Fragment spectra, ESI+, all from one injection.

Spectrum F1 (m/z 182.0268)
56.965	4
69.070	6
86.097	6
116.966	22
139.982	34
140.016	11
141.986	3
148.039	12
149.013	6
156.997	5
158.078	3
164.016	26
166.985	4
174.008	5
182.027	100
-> Best ion formula, uncertain: C8H8NO2S+. RT 3.3 min.

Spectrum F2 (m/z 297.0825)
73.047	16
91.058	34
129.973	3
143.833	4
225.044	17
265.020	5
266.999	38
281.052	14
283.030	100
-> Probably not a sample metabolite as such: iron adduct ion, FeC10H25O4S+. RT 3.3 min.

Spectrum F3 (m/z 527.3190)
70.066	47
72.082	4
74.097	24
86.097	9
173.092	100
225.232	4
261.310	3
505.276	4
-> Low-mass fragments fit 173.092 C7H13N2O3+, 86.097 C5H12N+. Formula: undetermined. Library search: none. RT 3.3 min.

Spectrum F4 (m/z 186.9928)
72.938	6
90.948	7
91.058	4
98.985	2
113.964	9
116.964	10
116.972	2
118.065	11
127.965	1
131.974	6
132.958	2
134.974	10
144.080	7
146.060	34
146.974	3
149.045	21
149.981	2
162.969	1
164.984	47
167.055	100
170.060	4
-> Likely inorganic or metal-containing ion. RT 3.4 min.

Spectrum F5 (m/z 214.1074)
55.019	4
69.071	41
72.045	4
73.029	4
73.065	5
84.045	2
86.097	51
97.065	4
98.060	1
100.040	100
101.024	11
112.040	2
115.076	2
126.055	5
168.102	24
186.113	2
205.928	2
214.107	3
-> [M+H-H2O]+ of C10H17NO5; a weak lead is 2-(3-carboxypropanoylamino)-3-methylpentanoic acid, CCC(C)C(NC(=O)CCC(=O)O)C(=O)O or something close to it. Class: Carboxylic acids and derivatives. RT 3.4 min.
Peak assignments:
  69.071 = C5H9+ loss of C5H7NO4
  73.065 = C4H9O+ loss of C6H7NO3
  86.097 = C5H12N+ loss of C5H4O4
  100.040 = C4H6NO2+ loss of C6H10O2
  101.024 = C4H5O3+ loss of C6H11NO
  126.055 = C6H8NO2+ loss of C4H8O2
  168.102 = C9H14NO2+ loss of CH2O2
  214.107 = precursor
Structure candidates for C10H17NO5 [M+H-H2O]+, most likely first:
  2-(3-carboxypropanoylamino)-3-methylpentanoic acid, CCC(C)C(NC(=O)CCC(=O)O)C(=O)O: 0.51
  N-succinyl-leucine, CC(C)CC(NC(=O)CCC(=O)O)C(=O)O: 0.06
  none of these: 0.43

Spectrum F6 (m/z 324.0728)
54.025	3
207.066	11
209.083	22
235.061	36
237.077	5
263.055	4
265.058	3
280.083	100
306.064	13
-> C15H10N5O4+; most likely C15H9N5O4 as [M+H]+. No structure assigned. RT 3.5 min.
Peak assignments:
  207.066 = C12H7N4+ loss of C3H3NO4
  209.083 = C12H9N4+ loss of C3HNO4
  235.061 = C13H7N4O+ loss of C2H3NO3
  237.077 = C13H9N4O+ loss of C2HNO3
  280.083 = C14H10N5O2+ loss of CO2

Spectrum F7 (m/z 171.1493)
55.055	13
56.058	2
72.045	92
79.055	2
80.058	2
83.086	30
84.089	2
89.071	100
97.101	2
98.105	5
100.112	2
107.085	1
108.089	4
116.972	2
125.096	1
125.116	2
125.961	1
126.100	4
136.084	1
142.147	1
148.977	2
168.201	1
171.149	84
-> C9H19N2O+; most likely C9H18N2O as [M+H]+. No structure assigned. RT 3.6 min.
Peak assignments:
  55.055 = C4H7+ loss of C5H12N2O
  72.045 = C3H6NO+ loss of C6H13N
  83.086 = C6H11+ loss of C3H8N2O
  89.071 = C3H9N2O+ loss of C6H10
  171.149 = precursor
Structure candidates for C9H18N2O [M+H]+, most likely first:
  3-Cyclohexyl-1,1-dimethylurea, CN(C)C(=O)NC1CCCCC1: 0.28
  none of these: 0.72

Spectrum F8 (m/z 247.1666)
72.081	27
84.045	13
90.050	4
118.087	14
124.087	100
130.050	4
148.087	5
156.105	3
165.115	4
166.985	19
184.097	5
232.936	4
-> Best ion formula, uncertain: C12H19N6+. The call may need more than this one scan. RT 3.6 min.
Peak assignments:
  72.081 = C4H10N+ loss of C8H9N5
  124.087 = C6H10N3+ loss of C6H9N3
  148.087 = C8H10N3+ loss of C4H9N3

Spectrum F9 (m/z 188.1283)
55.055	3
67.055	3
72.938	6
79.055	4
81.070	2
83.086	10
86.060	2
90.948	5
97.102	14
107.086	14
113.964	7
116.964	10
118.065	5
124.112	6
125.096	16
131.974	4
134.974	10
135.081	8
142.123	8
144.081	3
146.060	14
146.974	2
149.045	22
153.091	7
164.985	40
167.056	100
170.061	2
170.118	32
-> Best ion formula, uncertain: C9H18NO3+. Some main peaks are unassigned, so the spectrum may be mixed. RT 3.6 min.

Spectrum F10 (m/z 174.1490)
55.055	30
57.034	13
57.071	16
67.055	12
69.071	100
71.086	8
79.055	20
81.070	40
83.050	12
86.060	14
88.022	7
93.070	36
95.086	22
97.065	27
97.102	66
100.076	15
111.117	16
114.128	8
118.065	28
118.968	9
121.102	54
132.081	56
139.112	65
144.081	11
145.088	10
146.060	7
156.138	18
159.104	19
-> C9H20NO2+; most likely C9H16O2 as [M+NH4]+. No structure assigned. RT 3.6 min.
Peak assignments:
  55.055 = C4H7+ loss of C5H13NO2
  57.034 = C3H5O+ loss of C6H15NO
  57.071 = C4H9+ loss of C5H11NO2
  67.055 = C5H7+ loss of C4H13NO2
  69.071 = C5H9+ loss of C4H11NO2
  71.086 = C5H11+ loss of C4H9NO2
  79.055 = C6H7+ loss of C3H13NO2
  81.070 = C6H9+ loss of C3H11NO2
  83.050 = C5H7O+ loss of C4H13NO
  93.070 = C7H9+ loss of C2H11NO2
  95.086 = C7H11+ loss of C2H9NO2
  97.065 = C6H9O+ loss of C3H11NO
  97.102 = C7H13+ loss of C2H7NO2
  111.117 = C8H15+ loss of CH5NO2
  121.102 = C9H13+ loss of 2 H2O + NH3
  139.112 = C9H15O+ loss of H2O + NH3
  156.138 = C9H18NO+ loss of H2O

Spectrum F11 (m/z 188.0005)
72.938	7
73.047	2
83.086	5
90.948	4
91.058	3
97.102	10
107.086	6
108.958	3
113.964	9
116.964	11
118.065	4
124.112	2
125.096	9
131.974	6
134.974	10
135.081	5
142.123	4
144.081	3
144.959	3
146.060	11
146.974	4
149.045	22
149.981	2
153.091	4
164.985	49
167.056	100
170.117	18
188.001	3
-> Likely inorganic or metal-containing ion. RT 3.6 min.

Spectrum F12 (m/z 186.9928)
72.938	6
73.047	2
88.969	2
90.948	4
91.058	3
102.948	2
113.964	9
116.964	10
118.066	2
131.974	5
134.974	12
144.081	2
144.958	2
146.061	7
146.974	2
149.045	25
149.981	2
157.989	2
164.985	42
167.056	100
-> Likely inorganic or metal-containing ion. RT 3.8 min.

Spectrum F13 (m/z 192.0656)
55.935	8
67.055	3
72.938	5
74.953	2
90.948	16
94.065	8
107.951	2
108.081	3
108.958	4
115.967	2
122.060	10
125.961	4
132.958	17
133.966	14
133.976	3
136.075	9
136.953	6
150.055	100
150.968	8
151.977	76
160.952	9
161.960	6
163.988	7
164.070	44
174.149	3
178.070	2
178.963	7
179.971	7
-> C10H10NO3+; most likely C10H9NO3 as [M+H]+. No structure assigned. RT 3.9 min.
Peak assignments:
  94.065 = C6H8N+ loss of C4H2O3
  122.060 = C7H8NO+ loss of C3H2O2
  136.075 = C8H10NO+ loss of C2O2
  150.055 = C8H8NO2+ loss of C2H2O
  164.070 = C9H10NO2+ loss of CO

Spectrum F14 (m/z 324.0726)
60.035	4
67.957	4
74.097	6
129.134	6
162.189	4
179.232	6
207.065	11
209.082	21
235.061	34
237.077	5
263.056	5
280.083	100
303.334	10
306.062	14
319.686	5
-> C15H10N5O4+; most likely C15H9N5O4 as [M+H]+. No structure assigned. RT 3.9 min.
Peak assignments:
  209.082 = C12H9N4+ loss of C3HNO4
  237.077 = C13H9N4O+ loss of C2HNO3
  280.083 = C14H10N5O2+ loss of CO2
  306.062 = C15H8N5O3+ loss of H2O

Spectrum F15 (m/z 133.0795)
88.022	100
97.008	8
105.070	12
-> Tentatively Tetramethylthiourea, CN(C)C(=S)N(C)C (C5H12N2S, [M+H]+). Class: Thioureas. RT 4.0 min.
Peak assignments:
  88.022 = C3H6NS+ loss of C2H7N
Structure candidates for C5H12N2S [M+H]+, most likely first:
  Tetramethylthiourea, CN(C)C(=S)N(C)C: 0.54
  none of these: 0.46

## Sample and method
Source: Synechococcus elongatus
Mass spectrometer: Q Exactive HF
Preparation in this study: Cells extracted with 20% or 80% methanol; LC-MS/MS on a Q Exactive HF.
This injection: extract: 20% methanol; strain: PCC 7942; genotype: wild type
Study: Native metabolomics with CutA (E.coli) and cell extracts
Tags: Native metabolomics, CutA
